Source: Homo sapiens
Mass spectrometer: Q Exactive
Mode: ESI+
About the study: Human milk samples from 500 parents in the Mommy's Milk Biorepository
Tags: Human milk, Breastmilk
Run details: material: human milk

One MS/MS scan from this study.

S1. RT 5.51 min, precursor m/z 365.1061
50.0153 3
57.0704 20 C4H9+
59.0496 4 C3H7O+
69.0702 4 C5H9+
71.0859 16 C5H11+
82.0210 3
85.1014 17 C6H13+
89.0599 48 C4H9O2+
133.0861 25 C6H13O3+
147.1621 4
151.0965 4 C6H15O4+
151.1787 4
167.2083 4
175.0768 4
195.1230 27 C8H19O5+
196.2062 4
349.2952 12
365.1062 100 precursor
ID: C12H22NaO11+; most likely C12H22O11 as [M+Na]+. No structure assigned. Class: Organooxygen compounds. This scan alone may not settle the call. Confidence 0.71.
